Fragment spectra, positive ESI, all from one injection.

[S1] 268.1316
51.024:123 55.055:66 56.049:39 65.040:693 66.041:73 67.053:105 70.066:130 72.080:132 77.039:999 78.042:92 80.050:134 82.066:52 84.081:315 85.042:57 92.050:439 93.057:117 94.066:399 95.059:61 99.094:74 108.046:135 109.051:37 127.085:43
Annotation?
Tentative formulas, best first: C17H18NO2+ 0.87. Top candidate: [M+H]+ of C17H17NO2. Under C17H18NO2+: main product ions: 94.066 C6H8N+, 92.050 C6H6N+, 84.081 C5H10N+, 82.066 C5H8N+, 80.050 C5H6N+, 77.039 C6H5+, 72.080 C4H10N+, 70.066 C4H8N+, 67.053 C5H7+, 65.040 C5H5+, 55.055 C4H7+, 51.024 C4H3+. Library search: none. RT 1.5 min.

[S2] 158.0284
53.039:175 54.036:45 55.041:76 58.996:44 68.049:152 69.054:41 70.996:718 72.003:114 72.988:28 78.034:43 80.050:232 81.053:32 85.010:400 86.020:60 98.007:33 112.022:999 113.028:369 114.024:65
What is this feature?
Low-mass fragments fit 80.050 C5H6N+, 68.049 C4H6N+, 53.039 C4H5+. No confident formula. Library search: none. RT 1.5 min.

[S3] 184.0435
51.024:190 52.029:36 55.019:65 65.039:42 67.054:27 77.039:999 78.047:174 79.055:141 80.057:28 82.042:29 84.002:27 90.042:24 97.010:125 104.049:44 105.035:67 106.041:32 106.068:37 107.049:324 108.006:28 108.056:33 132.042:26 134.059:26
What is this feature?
Tentative formulas, best first: C8H10NO2S+ 0.61. Top candidate: [M+H]+ of C8H9NO2S. Under C8H10NO2S+: fragment formulas: 107.049 C7H7O+, 104.049 C7H6N+, 97.010 C5H5S+, 79.055 C6H7+, 77.039 C6H5+, 65.039 C5H5+, 51.024 C4H3+. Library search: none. RT 1.9 min.

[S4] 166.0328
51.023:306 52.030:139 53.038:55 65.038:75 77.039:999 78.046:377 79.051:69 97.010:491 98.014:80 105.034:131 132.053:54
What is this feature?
Tentative formulas, best first: C8H8NOS+ 0.75. Under C8H8NOS+: assigned ions: 105.034 C7H5O+, 97.010 C5H5S+, 77.039 C6H5+, 65.038 C5H5+, 53.038 C4H5+, 51.023 C4H3+. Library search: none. RT 2.0 min.

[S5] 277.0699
67.054:142[C5H7+] 68.997:617[C3HO2+] 77.038:217[C6H5+] 91.054:263[C7H7+ (C7H6O6 lost)] 115.052:247 119.052:114 120.044:104 121.063:159 123.044:999[C7H7O2+ (C7H6O4 lost)] 144.055:99 147.043:571[C9H7O2+ (C5H6O4 lost)] 148.043:98 151.041:120 152.059:103 161.057:280 165.066:102 175.036:137 176.051:155 177.068:98 178.074:101 189.053:131[C11H9O3+ (C3H4O3 lost)] 190.059:303
Which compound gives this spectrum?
C14H13O6+; most likely C14H12O6 as [M+H]+. No structure assigned. RT 5.5 min.

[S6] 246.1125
55.054:101[C4H7+ (C10H9NO3 lost)] 65.037:52[C5H5+ (C9H11NO3 lost)] 70.067:30 77.038:50[C6H5+ (C8H11NO3 lost)] 89.038:33 90.046:29 91.054:999[C7H7+ (C7H9NO3 lost)] 92.057:115 103.055:57[C8H7+ (C6H9NO3 lost)] 116.049:25 117.056:385 118.064:668 119.068:80 128.055:24 129.067:45 130.064:273[C9H8N+ (C5H8O3 lost)] 131.066:25 144.042:24 156.081:48[C11H10N+ (C3H6O3 lost)] 158.056:26 167.072:32
What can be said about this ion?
Tentative composition C14H16NO3+. RT 5.8 min.

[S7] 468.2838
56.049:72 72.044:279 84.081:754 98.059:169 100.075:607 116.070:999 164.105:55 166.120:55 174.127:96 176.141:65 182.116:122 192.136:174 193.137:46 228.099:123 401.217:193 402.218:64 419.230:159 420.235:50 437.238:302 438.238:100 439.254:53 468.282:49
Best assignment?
Low-mass fragments fit 116.070 C5H10NO2+, 84.081 C5H10N+, 72.044 C3H6NO+, 56.049 C3H6N+. No confident formula. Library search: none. RT 6.1 min.

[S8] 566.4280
69.070:58[C5H9+] 96.080:244[C6H10N+] 113.107:130[C6H13N2+] 114.091:999[C6H12NO+] 115.093:75 208.179:29 209.164:529[C12H21N2O+] 210.165:79 226.190:178[C12H24N3O+] 227.179:94[C17H23+] 228.160:231[C12H22NO3+] 229.160:33 321.262:29 322.247:219[C18H32N3O2+] 323.249:52 339.272:82 340.266:35 341.244:49[C18H33N2O4+] 435.330:79[C24H43N4O3+ (C6H13NO2 lost)] 453.343:35 548.413:28 566.423:94[precursor]
Which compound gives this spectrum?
C30H56N5O5+; most likely C30H55N5O5 as [M+H]+. No structure assigned. This scan alone may not settle the call. RT 6.2 min.
Structure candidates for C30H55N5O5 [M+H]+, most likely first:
  O=C1CCCCCNC(=O)CCCCCNC(=O)CCCCCNC(=O)CCCCCNC(=O)CCCCCN1 0.41
  not listed 0.59

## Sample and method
Study organism: Fungi
Instrument: 6520B Q-TOF LC/MS
Study design: Fungal extracts were analysed by LC-MS/MS for molecular networking in GNPS, aiming at nonribosomal peptide discovery.
Study: Fungi 20211126 Molecular networking parameters
